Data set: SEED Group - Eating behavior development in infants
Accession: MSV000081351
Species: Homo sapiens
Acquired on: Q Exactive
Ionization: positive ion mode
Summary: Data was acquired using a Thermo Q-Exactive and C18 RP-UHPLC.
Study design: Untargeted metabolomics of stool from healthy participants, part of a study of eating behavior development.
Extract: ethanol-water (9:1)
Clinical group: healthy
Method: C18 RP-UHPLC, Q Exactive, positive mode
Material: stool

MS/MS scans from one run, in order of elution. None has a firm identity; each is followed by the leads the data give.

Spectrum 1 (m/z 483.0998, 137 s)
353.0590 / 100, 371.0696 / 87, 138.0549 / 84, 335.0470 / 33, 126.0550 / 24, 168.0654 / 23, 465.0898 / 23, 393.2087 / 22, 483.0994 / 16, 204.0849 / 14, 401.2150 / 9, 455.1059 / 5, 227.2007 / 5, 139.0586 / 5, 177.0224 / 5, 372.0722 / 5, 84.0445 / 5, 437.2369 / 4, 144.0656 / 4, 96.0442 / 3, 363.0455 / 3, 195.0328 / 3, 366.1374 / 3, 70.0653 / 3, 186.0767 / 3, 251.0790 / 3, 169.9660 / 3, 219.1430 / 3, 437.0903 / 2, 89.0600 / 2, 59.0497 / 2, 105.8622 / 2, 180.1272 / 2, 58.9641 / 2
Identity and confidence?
Losses from the precursor: H2O to 465.0898. Tentative formulas, best first: C21H20N2NaO10+ (score 0.53, explains 80%); C27H19N2O5S+ (score 0.39, explains 83%). The first would be C21H20N2O10 as [M+Na]+. Assuming C21H20N2NaO10+: main product ions: 465.0898 C21H18N2NaO9+, 455.1059 C20H20N2NaO9+, 353.0590 C12H14N2NaO9+, 335.0470 C12H12N2NaO8+, 168.0654 C8H10NO3+, 144.0656 C6H10NO3+, 138.0549 C7H8NO2+, 126.0550 C6H8NO2+, 84.0445 C4H6NO+.

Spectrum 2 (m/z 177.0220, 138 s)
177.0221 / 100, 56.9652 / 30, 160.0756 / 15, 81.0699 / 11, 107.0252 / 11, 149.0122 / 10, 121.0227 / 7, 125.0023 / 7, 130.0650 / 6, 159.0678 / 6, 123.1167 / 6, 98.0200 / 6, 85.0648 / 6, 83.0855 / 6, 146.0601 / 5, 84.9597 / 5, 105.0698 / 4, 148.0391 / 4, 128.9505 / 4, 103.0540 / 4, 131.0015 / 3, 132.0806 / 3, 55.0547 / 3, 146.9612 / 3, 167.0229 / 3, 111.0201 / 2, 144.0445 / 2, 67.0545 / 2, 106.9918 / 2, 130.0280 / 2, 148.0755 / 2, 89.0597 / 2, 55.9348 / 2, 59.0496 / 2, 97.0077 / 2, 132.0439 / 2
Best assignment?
Likely calcium adduct ion: CaC5H12NOCl+. Confidence 0.54.

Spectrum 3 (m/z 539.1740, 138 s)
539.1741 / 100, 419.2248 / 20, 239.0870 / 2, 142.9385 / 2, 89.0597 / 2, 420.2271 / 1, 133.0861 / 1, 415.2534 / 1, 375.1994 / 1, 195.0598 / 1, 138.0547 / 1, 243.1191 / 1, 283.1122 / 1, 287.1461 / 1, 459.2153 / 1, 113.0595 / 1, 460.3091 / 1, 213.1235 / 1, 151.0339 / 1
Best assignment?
By mass alone: 89.0597 C4H9O2+.

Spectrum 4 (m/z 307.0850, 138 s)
307.0851 / 100 = C13H15N4O3S+ precursor, 204.0436 / 39 = C6H10N3O3S+, 124.0868 / 34 = C6H10N3+, 184.0061 / 23 = C7H6NO3S+, 241.1081 / 14 = C13H13N4O+ (H2O2S lost), 123.0790 / 12 = C6H9N3+•, 136.0392 / 11 = C7H6NO2+, 148.0504 / 9 = C7H6N3O+, 120.0442 / 8 = C7H6NO+, 93.0334 / 5 = C6H5O+, 138.0548 / 4 = C7H8NO2+, 65.0388 / 4 = C5H5+, 122.0712 / 3 = C6H8N3+, 108.0443 / 3 = C6H6NO+, 87.0440 / 1, 95.0602 / 1, 213.1133 / 1, 186.0331 / 1, 205.0469 / 1, 96.0680 / 1, 122.0600 / 1, 125.0708 / 1, 125.0903 / 1, 242.1115 / 1, 107.0853 / 1
Which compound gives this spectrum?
Likely Cc1cc(C)nc(NS(=O)(=O)c2ccc(NC=O)cc2)n1 (C13H14N4O3S, [M+H]+). Confidence 0.73.
Possible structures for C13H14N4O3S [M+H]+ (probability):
Cc1cc(C)nc(NS(=O)(=O)c2ccc(NC=O)cc2)n1: 0.73
none of these: 0.27

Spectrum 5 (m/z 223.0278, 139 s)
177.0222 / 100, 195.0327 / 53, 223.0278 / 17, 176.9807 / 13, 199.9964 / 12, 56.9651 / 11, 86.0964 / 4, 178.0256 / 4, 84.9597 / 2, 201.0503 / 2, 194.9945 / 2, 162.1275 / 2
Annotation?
Likely calcium adduct ion: CaC9H11O4+. Confidence 0.56.

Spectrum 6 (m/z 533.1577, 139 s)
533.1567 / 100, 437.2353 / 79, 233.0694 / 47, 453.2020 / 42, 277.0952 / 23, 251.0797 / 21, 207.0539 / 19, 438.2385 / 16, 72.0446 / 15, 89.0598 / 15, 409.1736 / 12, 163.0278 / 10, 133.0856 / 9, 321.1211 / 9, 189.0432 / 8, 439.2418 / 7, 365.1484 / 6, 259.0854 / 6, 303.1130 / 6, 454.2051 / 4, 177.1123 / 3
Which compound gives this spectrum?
Losses from the precursor: SO3 to 453.2020. By mass alone: 89.0598 C4H9O2+, 72.0446 C3H6NO+. Often a marker: 89.0598 (polyethylene glycol unit); isomers are possible.

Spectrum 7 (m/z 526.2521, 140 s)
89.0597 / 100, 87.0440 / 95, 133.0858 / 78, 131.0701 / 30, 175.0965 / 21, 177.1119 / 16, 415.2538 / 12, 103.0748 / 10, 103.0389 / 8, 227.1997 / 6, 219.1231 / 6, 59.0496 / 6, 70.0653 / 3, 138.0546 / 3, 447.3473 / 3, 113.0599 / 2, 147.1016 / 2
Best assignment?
By mass alone: 103.0389 C4H7O3+, 89.0597 C4H9O2+, 87.0440 C4H7O2+, 59.0496 C3H7O+. Often a marker: 89.0597 (polyethylene glycol unit); isomers are possible.

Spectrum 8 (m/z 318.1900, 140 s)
318.1909 / 100 = C15H28NO6+ precursor, 175.0965 / 84 = C8H15O4+, 85.0284 / 80 = C4H5O2+, 157.0860 / 44 = C8H13O3+, 83.0856 / 29 = C6H11+, 259.1168 / 26 = C12H19O6+ (C3H9N lost), 60.0812 / 23 = C3H10N+, 111.0803 / 20 = C7H11O+, 139.0752 / 13 = C8H11O2+, 72.0810 / 12 = C4H10N+, 144.1015 / 9 = C7H14NO2+, 129.0909 / 6 = C7H13O2+, 84.0808 / 6 = C5H10N+, 86.0965 / 6 = C5H12N+, 196.0972 / 6, 136.0755 / 5 = C8H10NO+, 95.0855 / 5 = C7H11+, 184.0962 / 5 = C9H14NO3+, 55.0546 / 4 = C4H7+, 93.0696 / 4 = C7H9+, 241.1074 / 4 = C12H17O5+ (C3H11NO lost), 219.1338 / 3, 176.0991 / 2, 70.0653 / 2, 102.0911 / 2, 187.1079 / 2, 69.0701 / 2, 294.9185 / 2, 121.0647 / 2, 132.1016 / 2, 294.9635 / 2
Identity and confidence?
Tentatively the lipid CAR 8:1;O2 (C15H27NO6, [M+H]+). Confidence 0.67.

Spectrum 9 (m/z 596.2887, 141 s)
596.2888 / 100 = C24H47NNaO14+ precursor, 393.2093 / 43 = C16H34NaO9+, 394.2125 / 3
Which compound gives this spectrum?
C24H47NNaO14+; most likely C24H47NO14 as [M+Na]+. No structure assigned. Another ion of the same compound would help confirm this. Confidence 0.85.

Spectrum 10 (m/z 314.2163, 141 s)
103.0753 / 100 = C5H11O2+, 89.0597 / 72 = C4H9O2+, 59.0495 / 69 = C3H7O+, 133.0858 / 42, 297.1900 / 31 = C13H29O7+ (NH3 lost), 147.1014 / 26 = C7H15O3+, 177.1120 / 10, 138.0548 / 3, 104.0787 / 2, 253.1645 / 2, 298.1935 / 2
Best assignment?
Likely hexaethylene glycol monomethyl ether, COCCOCCOCCOCCOCCOCCO (C13H28O7, [M+NH4]+). Class: Organooxygen compounds. Confidence 0.78.
Possible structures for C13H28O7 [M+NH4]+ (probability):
hexaethylene glycol monomethyl ether, COCCOCCOCCOCCOCCOCCO: 0.78
none of these: 0.22

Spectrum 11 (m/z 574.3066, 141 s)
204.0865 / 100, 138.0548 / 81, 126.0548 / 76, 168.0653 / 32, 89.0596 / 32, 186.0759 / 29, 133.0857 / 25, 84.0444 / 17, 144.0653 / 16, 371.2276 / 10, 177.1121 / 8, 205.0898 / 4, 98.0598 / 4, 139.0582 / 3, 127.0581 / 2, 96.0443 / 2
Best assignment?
Losses from the precursor: C8H13NO5 to 371.2276. By mass alone: 144.0653 C6H10NO3+, 89.0596 C4H9O2+, 84.0444 C4H6NO+. Often a marker: 89.0596 (polyethylene glycol unit), 84.0444 (glutamate or glutamine fragment); isomers are possible. Tentative formulas, best first: C28H48NO9S+ (score 0.10, explains 98%).

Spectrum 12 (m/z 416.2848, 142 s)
89.0596 / 100 = C4H9O2+, 133.0858 / 72, 371.2274 / 30 = C16H35O9+ (C2H7N lost), 177.1120 / 23 = C8H17O4+, 103.0388 / 9 = C4H7O3+, 87.0440 / 5 = C4H7O2+, 416.2854 / 5 = C18H42NO9+ precursor, 221.1382 / 3, 283.1743 / 3, 327.2013 / 3, 372.2307 / 2, 131.0701 / 2
Best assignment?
C18H42NO9+; most likely C18H38O9 as [M+NH4]+. No structure assigned. Class: Organooxygen compounds. Confidence 0.84.
Possible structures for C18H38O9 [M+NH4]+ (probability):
3,6,9,12,15,18,21,24-octaoxahexacosan-1-ol, CCOCCOCCOCCOCCOCCOCCOCCOCCO: 0.41
none of these: 0.59

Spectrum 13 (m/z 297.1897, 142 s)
59.0496 / 100 = C3H7O+, 103.0753 / 93 = C5H11O2+, 89.0597 / 82 = C4H9O2+, 133.0858 / 33, 232.9280 / 16, 147.1015 / 15 = C7H15O3+, 250.9382 / 9, 204.9334 / 4, 177.1122 / 4 = C8H17O4+, 87.0440 / 4 = C4H7O2+, 224.0649 / 4, 84.9598 / 4, 214.9170 / 3, 86.0963 / 3, 176.9382 / 2
What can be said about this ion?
[M+H]+ of C13H28O7; best candidate, uncertain: hexaethylene glycol monomethyl ether, COCCOCCOCCOCCOCCOCCO. Confidence 0.69.
Possible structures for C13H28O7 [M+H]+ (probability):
hexaethylene glycol monomethyl ether, COCCOCCOCCOCCOCCOCCO: 0.69
none of these: 0.31

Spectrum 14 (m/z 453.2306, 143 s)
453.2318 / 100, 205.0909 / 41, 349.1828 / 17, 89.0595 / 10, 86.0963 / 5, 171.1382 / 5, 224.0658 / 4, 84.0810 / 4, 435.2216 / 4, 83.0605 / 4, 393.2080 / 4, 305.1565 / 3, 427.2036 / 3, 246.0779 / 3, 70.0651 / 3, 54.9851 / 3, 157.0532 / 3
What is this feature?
By mass alone: 171.1382 C10H19O2+, 89.0595 C4H9O2+, 86.0963 C5H12N+, 84.0810 C5H10N+, 83.0605 C4H7N2+, 70.0651 C4H8N+. Often a marker: 89.0595 (polyethylene glycol unit); isomers are possible.

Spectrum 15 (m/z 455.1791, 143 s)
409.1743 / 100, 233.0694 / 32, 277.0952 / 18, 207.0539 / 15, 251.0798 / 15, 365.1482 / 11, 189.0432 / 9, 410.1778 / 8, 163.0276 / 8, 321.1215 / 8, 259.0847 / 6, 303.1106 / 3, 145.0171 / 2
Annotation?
Likely metal adduct ion. Confidence 0.56.

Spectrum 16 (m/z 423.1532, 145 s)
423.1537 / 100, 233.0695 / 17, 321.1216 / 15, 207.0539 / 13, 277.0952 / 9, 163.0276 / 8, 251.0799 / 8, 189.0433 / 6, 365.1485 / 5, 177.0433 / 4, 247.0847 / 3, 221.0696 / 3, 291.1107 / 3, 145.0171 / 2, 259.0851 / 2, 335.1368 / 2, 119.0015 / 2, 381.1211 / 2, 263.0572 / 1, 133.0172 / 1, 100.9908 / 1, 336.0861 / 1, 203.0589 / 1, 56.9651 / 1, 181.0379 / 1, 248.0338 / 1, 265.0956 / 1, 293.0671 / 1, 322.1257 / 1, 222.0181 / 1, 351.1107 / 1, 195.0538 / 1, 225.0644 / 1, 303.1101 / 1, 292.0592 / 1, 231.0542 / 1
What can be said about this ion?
Likely metal adduct ion. Confidence 0.51.
